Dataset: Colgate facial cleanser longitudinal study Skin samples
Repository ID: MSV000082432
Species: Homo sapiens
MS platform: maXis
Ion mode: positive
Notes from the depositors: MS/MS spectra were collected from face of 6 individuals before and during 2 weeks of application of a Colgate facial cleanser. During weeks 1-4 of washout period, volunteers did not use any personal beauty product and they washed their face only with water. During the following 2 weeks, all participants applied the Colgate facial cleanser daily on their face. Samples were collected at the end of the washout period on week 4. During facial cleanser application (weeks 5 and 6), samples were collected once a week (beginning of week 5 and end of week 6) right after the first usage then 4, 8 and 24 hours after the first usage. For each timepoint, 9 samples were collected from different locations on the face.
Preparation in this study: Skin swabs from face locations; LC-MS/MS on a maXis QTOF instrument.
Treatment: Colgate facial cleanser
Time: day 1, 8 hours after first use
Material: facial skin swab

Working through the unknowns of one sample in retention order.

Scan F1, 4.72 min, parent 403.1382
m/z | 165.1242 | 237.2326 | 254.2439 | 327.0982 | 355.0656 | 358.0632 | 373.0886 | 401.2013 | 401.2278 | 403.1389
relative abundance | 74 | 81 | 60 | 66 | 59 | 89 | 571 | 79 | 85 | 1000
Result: Likely formula C21H22O8 ([M+H]+, ion C21H23O8+).

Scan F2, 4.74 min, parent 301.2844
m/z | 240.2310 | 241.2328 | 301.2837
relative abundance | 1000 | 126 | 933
ion | C15H30NO+ (C2H7NO lost) | - | C17H37N2O2+ (precursor)
Result: [M+H]+ of C17H36N2O2; probably lauramidopropyl dimethylamine oxide, CCCCCCCCCCCC(=O)NCCC[N+](C)(C)[O-] or a near isomer.
Structure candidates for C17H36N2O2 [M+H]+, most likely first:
  76% lauramidopropyl dimethylamine oxide, CCCCCCCCCCCC(=O)NCCC[N+](C)(C)[O-]
  24% other

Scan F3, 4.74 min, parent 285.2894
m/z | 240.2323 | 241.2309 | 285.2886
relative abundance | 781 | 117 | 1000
ion | C15H30NO+ (C2H7N lost) | - | C17H37N2O+ (precursor)
Result: Likely formula C17H36N2O ([M+H]+, ion C17H37N2O+). A better scan would help confirm this.
Structure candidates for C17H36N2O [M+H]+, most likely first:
  9% N-[3-(Dimethylamino)propyl]dodecanamide, CCCCCCCCCCCC(=O)NCCCN(C)C
  4% N-[2-(dimethylamino)ethyl]tridecanamide, CCCCCCCCCCCCC(=O)NCCN(C)C
  3% N-[3-(ethylamino)propyl]dodecanamide, CCCCCCCCCCCC(=O)NCCCNCC
  84% other

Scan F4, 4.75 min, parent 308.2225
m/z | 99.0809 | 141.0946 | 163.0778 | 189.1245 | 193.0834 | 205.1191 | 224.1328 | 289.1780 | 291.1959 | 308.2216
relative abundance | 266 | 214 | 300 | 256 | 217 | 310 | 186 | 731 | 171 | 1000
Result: Best ion formula, uncertain: C18H30NO3+. A better scan would help confirm this.

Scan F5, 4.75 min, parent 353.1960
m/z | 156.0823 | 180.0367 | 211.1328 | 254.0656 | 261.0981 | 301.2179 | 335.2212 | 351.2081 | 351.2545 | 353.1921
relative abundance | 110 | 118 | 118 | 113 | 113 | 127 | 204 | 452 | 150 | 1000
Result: Best ion formula, uncertain: C19H29O6+. This spectrum alone may not be enough to confirm it.

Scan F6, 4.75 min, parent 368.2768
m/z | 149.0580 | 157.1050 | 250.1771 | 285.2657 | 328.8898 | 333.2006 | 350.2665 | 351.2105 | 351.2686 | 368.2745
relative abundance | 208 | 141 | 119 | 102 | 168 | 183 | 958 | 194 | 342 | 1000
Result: Precursor loses H2O to 350.2665. No confident formula. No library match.

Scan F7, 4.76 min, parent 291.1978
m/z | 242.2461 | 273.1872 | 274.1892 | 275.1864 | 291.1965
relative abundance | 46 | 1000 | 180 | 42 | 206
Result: Precursor loses H2O to 273.1872. Tentative formulas, best first: C15H31O3S+ (score 0.60, explains 41%). The first would be C15H30O3S as [M+H]+. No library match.

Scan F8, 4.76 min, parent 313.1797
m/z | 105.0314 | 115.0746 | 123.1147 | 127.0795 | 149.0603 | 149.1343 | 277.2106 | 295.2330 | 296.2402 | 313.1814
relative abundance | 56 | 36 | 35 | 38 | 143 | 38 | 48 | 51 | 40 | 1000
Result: Likely formula C20H24O3 ([M+H]+, ion C20H25O3+).

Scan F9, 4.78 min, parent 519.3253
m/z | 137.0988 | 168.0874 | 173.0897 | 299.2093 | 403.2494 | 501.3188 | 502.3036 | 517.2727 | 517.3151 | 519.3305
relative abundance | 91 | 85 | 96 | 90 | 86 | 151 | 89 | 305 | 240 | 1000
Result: Best ion formula, uncertain: C28H48NaO7+. A better scan would help confirm this.

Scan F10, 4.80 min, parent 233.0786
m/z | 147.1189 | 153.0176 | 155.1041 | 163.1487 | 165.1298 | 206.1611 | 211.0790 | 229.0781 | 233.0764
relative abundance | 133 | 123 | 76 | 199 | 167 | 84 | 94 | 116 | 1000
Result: Best ion formula, uncertain: C11H14NaO4+. A better scan would help confirm this.

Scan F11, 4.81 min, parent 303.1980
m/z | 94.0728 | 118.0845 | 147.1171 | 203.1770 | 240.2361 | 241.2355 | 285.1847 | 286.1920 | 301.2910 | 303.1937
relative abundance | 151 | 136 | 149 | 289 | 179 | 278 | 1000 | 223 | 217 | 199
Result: Low-mass fragments fit 147.1171 C11H15+, 118.0845 C5H12NO2+. No confident formula. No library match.

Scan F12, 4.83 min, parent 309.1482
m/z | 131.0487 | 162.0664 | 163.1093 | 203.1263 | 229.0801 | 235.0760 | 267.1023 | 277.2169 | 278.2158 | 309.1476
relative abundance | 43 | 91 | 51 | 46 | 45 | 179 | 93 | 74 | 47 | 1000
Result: Best ion formula, uncertain: C20H21O3+.

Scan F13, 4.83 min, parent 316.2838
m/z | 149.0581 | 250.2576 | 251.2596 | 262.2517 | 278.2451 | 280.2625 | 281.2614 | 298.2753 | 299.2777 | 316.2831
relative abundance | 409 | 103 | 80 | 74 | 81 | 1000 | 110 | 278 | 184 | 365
ion | - | - | - | C18H32N+ (3 H2O lost) | - | C18H34NO+ (2 H2O lost) | - | C18H36NO2+ (H2O lost) | - | C18H38NO3+ (precursor)
Result: Likely formula C18H37NO3 ([M+H]+, ion C18H38NO3+).
Structure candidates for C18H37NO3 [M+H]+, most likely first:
  11% Prosopine, CC(O)CCCCCCCCCCC1CCC(O)C(CO)N1
  89% other

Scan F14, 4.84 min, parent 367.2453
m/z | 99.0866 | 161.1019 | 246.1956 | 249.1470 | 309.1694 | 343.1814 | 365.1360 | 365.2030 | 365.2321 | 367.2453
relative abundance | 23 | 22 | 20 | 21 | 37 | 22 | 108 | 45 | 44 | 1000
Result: Best ion formula, uncertain: C21H35O5+. A better scan would help confirm this.

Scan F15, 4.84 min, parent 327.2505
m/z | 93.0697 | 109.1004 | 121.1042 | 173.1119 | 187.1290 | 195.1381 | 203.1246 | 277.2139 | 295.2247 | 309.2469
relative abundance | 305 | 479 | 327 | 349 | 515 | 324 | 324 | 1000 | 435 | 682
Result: Best ion formula, uncertain: C19H35O4+. A better scan would help confirm this. Much of the strong signal is not assigned to this ion.

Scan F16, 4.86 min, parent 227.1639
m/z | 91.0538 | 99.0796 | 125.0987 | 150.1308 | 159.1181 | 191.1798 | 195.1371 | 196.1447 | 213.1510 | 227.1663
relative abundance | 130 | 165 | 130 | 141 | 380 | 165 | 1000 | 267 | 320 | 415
ion | C7H7+ | C6H11O+ | - | - | - | - | C12H19O2+ (CH4O lost) | - | - | -
Result: Likely formula C13H22O3 ([M+H]+, ion C13H23O3+).

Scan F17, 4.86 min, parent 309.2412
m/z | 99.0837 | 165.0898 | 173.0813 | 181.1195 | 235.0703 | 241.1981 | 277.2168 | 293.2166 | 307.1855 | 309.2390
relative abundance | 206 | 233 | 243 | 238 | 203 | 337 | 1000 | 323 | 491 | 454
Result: Best ion formula, uncertain: C19H33O3+. Much of the strong signal is not assigned to this ion.

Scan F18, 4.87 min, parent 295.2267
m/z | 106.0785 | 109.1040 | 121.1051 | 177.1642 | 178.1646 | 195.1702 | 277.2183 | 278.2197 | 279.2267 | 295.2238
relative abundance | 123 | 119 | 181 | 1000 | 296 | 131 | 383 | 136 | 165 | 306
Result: The ion is C18H31O3+.

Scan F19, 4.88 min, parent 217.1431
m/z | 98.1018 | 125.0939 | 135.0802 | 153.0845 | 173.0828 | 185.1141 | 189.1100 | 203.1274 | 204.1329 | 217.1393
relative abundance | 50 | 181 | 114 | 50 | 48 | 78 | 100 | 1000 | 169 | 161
ion | - | - | C9H11O+ (C2H10O3 lost) | - | - | - | C9H17O4+ (C2H4 lost) | C10H19O4+ (CH2 lost) | - | -
Result: Tentatively 10-Methoxy-10-oxodecanoic acid, COC(=O)CCCCCCCCC(=O)O or a related isomer (C11H20O4, [M+H]+). A better scan would help confirm this.
Structure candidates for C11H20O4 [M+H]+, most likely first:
  13% Undecanedioic acid, O=C(O)CCCCCCCCCC(=O)O
  9% Dimethyl azelate, COC(=O)CCCCCCCC(=O)OC
  6% 10-Methoxy-10-oxodecanoic acid, COC(=O)CCCCCCCCC(=O)O
  72% other

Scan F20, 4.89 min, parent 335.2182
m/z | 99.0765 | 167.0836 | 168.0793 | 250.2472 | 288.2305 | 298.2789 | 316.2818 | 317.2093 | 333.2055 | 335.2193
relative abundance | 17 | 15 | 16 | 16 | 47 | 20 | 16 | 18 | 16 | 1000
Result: Best ion formula, uncertain: C18H32NaO4+.

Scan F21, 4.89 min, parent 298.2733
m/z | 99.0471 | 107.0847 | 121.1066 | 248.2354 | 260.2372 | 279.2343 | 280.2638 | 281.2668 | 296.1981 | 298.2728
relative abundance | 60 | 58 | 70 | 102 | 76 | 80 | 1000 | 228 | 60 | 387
ion | - | C8H11+ | - | C17H30N+ (CH6O2 lost) | - | - | C18H34NO+ (H2O lost) | - | - | C18H36NO2+ (precursor)
Result: Likely formula C18H35NO2 ([M+H]+, ion C18H36NO2+).

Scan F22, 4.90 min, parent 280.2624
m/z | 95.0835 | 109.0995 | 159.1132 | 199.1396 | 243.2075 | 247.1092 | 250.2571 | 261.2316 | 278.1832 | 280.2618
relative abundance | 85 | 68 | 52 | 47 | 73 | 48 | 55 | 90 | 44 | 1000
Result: Best ion formula, uncertain: C18H34NO+.

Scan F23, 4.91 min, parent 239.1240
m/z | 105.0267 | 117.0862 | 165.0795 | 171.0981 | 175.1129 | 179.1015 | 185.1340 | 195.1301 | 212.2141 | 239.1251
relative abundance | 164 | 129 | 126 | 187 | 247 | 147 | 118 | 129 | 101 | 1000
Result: Best ion formula, uncertain: C11H20NaO4+. A better scan would help confirm this.

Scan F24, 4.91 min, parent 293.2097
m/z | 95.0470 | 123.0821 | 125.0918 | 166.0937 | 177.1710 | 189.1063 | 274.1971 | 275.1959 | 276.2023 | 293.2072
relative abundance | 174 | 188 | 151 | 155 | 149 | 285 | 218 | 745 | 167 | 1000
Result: No confident formula. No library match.

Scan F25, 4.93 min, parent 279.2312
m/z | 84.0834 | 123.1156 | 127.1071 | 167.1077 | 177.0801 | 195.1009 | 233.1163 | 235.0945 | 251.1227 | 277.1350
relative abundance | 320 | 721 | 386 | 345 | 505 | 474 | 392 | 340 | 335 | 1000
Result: Best ion formula, uncertain: C18H31O2+. Much of the strong signal is not assigned to this ion.

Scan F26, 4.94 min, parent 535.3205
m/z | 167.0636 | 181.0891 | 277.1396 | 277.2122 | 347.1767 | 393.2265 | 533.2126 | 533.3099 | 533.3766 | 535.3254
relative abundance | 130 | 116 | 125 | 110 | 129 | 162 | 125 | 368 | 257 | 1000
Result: No confident formula. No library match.

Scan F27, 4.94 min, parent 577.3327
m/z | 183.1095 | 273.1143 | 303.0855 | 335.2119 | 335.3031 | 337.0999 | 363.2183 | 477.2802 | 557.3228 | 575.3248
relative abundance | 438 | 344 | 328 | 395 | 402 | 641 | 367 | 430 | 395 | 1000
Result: Precursor loses HF to 557.3228. No confident formula. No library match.

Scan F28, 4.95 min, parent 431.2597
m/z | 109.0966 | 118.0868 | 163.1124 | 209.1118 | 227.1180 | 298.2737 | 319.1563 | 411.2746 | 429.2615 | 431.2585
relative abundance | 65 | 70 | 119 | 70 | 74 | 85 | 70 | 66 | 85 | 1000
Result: The ion is C20H40NaO8+. Another ion of the same compound would help confirm this.

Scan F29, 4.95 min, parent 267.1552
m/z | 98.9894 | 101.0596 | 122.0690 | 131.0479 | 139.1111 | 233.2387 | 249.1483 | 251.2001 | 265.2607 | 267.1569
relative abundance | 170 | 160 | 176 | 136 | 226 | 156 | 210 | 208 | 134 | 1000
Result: Best ion formula, uncertain: C13H24NaO4+. A better scan would help confirm this.

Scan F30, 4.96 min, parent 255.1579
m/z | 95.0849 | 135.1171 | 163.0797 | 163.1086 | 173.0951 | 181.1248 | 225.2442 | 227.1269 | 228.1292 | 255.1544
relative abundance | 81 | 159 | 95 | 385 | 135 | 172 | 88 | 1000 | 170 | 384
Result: Best ion formula, uncertain: C12H24NaO4+. A better scan would help confirm this.
